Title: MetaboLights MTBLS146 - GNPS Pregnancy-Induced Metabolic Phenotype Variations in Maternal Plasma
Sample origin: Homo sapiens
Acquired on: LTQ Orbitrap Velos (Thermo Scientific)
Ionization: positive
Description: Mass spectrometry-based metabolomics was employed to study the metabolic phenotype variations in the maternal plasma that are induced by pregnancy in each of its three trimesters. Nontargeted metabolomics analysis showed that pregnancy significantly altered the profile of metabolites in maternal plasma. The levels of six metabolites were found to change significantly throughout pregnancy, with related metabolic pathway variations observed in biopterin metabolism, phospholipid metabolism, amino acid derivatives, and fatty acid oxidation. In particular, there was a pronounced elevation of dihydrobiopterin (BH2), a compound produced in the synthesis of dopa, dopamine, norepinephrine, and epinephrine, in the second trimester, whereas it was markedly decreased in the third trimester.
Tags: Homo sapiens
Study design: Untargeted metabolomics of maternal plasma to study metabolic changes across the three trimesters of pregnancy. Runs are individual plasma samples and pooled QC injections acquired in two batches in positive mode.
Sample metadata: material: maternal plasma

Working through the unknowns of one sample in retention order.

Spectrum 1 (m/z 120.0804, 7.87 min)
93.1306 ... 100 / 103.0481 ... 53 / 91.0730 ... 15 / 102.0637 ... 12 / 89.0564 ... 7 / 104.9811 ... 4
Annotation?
The ion is C8H10N+. This scan alone may not settle the call. Much of the strong signal is not assigned to this ion.

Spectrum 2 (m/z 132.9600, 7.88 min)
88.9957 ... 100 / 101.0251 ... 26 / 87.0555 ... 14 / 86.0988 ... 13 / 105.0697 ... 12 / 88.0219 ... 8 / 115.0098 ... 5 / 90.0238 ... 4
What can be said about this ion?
Likely inorganic or metal-containing ion. This scan alone may not settle the call.

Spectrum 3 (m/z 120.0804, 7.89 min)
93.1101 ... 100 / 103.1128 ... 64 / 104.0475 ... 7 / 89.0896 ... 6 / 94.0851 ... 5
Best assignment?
The ion is C8H10N+. This scan alone may not settle the call. Much of the strong signal is not assigned to this ion.

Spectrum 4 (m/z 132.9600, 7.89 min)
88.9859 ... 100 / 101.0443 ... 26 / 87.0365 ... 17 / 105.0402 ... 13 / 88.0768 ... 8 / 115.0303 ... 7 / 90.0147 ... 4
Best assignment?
Likely inorganic or metal-containing ion. This scan alone may not settle the call.

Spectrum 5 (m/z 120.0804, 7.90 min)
93.0690 ... 100 C7H9+ / 103.0834 ... 59 / 74.0850 ... 13 / 105.0127 ... 5 / 91.0099 ... 5 / 88.9649 ... 3
Annotation?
Ion formula probably C8H10N+. This scan alone may not settle the call.

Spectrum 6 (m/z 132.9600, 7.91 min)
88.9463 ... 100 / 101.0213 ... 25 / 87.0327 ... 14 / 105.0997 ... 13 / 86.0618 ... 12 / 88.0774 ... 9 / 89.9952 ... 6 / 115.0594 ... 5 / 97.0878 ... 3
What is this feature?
Likely inorganic or metal-containing ion. This scan alone may not settle the call.

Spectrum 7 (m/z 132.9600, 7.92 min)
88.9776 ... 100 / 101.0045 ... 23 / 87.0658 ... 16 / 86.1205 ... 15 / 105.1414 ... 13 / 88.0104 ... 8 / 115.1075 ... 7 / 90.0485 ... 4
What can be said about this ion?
Likely inorganic or metal-containing ion. This scan alone may not settle the call.

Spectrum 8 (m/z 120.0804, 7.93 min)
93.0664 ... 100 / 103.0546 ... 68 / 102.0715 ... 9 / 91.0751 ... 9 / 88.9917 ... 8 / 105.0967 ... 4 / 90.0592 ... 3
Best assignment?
Ion formula probably C8H10N+. Much of the strong signal is not assigned to this ion.

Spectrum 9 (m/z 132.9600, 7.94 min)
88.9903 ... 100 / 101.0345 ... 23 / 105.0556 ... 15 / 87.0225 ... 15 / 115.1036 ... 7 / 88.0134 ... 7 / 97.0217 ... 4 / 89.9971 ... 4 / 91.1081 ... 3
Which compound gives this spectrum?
Likely inorganic or metal-containing ion. This scan alone may not settle the call.

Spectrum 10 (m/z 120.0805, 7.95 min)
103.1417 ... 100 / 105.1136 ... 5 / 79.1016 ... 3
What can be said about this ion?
Ion formula probably C8H10N+. This scan alone may not settle the call. Much of the strong signal is not assigned to this ion.

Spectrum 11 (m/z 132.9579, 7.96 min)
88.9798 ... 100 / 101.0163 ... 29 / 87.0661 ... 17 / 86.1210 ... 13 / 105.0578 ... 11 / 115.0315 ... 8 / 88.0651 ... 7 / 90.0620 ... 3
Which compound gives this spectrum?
Likely inorganic or metal-containing ion. This scan alone may not settle the call.

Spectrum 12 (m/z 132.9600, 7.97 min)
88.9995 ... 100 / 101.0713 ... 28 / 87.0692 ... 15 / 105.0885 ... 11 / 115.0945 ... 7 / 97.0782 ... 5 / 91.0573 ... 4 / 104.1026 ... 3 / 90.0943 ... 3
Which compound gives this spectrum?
Likely inorganic or metal-containing ion. This scan alone may not settle the call.

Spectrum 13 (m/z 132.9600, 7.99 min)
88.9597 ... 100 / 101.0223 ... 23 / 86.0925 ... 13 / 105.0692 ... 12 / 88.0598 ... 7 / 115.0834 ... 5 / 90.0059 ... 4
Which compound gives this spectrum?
Likely inorganic or metal-containing ion. This scan alone may not settle the call.

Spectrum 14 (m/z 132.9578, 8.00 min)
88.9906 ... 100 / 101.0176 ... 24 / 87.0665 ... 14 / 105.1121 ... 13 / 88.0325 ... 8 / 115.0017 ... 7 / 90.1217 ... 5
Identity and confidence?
Likely inorganic or metal-containing ion. This scan alone may not settle the call.

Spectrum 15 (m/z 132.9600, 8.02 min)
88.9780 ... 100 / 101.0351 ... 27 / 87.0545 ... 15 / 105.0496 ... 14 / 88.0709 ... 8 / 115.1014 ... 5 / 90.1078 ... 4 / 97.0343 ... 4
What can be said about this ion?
Likely inorganic or metal-containing ion. This scan alone may not settle the call.
